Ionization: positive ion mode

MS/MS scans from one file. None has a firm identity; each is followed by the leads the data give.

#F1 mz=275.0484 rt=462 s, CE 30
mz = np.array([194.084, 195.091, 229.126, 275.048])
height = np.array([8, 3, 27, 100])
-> Ion formula probably C13H11N2O3S+.

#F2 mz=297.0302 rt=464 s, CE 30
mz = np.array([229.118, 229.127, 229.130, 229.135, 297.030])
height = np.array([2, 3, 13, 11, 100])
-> Ion formula probably C13H10N2NaO3S+. This ion alone may not settle the call.

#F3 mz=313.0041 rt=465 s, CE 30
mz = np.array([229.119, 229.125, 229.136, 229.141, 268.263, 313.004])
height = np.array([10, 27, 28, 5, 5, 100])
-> Ion formula probably C13H10KN2O3S+. This ion alone may not settle the call.

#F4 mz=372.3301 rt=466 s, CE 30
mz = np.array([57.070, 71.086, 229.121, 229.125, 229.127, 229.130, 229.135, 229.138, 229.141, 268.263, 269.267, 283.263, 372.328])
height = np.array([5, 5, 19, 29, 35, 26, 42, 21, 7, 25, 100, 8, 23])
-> The ion is C21H43N2O3+. What was isolated is the M+1 isotope of that ion.

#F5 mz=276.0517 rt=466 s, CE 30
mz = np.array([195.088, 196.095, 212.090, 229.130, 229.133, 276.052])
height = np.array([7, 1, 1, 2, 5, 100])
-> Ion formula probably C13H11N2O3S+. What was isolated is the M+1 isotope of that ion.

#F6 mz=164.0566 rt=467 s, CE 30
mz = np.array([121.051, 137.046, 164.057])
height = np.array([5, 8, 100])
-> Tentatively Pterin, Nc1nc(O)c2nccnc2n1 (C6H5N5O, [M+H]+).
Candidates for C6H5N5O [M+H]+, with the chance of each: Pterin, Nc1nc(O)c2nccnc2n1 0.59; not listed 0.41

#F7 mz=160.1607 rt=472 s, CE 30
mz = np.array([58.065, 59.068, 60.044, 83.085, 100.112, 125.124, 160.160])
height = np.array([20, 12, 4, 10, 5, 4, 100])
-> Neutral losses: H2O + NH3 to 125.124.

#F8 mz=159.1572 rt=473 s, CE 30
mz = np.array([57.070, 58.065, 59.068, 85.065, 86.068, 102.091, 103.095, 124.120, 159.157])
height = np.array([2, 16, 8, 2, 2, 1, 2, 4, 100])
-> Neutral losses: H2O + NH3 to 124.120.

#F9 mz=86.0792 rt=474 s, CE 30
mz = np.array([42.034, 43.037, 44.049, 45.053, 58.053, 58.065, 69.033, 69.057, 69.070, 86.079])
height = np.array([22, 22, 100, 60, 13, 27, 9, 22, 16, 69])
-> Unassigned.

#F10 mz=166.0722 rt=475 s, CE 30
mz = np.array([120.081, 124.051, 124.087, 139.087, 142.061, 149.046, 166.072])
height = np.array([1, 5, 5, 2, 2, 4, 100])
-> Assigned ions: 149.046 C6H5N4O+, 124.051 C5H6N3O+. Likely formula C6H7N5O ([M+H]+, ion C6H8N5O+).

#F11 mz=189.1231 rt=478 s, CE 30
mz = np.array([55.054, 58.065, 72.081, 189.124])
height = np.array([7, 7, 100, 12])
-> Likely formula C8H16N2O3 ([M+H]+, ion C8H17N2O3+). Class: Carboxylic acids and derivatives.
Candidates for C8H16N2O3 [M+H]+, with the chance of each: Ala-Val, CC(N)C(=O)NC(C(=O)O)C(C)C 0.29; Val-L-Ala, CC(NC(=O)C(N)C(C)C)C(=O)O 0.15; 2-(3-aminopropanoylamino)-3-methylbutanoic acid, CC(C)C(NC(=O)CCN)C(=O)O 0.04; not listed 0.52

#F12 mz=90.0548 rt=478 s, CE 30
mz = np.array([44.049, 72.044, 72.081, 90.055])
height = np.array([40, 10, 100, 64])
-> Likely formula C3H7NO2 ([M+H]+, ion C3H8NO2+).

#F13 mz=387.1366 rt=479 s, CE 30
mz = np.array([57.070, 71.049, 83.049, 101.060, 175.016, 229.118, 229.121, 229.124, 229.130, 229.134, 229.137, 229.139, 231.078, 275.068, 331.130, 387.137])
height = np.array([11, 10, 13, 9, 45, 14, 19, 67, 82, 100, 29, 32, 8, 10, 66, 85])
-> By mass alone: 101.060 C5H9O2+, 83.049 C5H7O+, 71.049 C4H7O+, 57.070 C4H9+.

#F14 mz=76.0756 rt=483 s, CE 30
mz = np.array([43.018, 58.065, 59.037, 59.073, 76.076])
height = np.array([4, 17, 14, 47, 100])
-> [M+H]+ of C3H9NO; a weak lead is Trimethylamine N-oxide, C[N+](C)(C)[O-] or something close to it. Class: Organonitrogen compounds.
Candidates, with the chance of each: Trimethylamine N-oxide, C[N+](C)(C)[O-] as [M+H]+ 0.48; Hydroxytrimethylaminium, C[N+](C)(C)O as [M]+ 0.06; not listed 0.46

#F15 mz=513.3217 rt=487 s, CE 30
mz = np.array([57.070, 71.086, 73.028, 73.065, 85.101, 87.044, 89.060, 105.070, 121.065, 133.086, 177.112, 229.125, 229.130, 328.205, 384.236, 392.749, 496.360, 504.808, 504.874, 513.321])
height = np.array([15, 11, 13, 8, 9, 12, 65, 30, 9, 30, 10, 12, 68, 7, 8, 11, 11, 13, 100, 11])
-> By mass alone: 133.086 C6H13O3+, 105.070 C8H9+, 89.060 C4H9O2+, 87.044 C4H7O2+, 85.101 C6H13+, 73.028 C3H5O2+, 71.086 C5H11+, 57.070 C4H9+. Often a marker: 133.086 (polyethylene glycol unit), 89.060 (polyethylene glycol unit); isomers are possible.

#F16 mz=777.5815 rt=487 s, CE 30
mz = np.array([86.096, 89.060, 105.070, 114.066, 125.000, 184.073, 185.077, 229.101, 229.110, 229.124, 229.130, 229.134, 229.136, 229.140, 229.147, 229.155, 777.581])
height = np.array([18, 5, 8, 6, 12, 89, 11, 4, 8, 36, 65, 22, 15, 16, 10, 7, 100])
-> By mass alone: 114.066 C4H8N3O+, 105.070 C8H9+, 89.060 C4H9O2+, 86.096 C5H12N+.
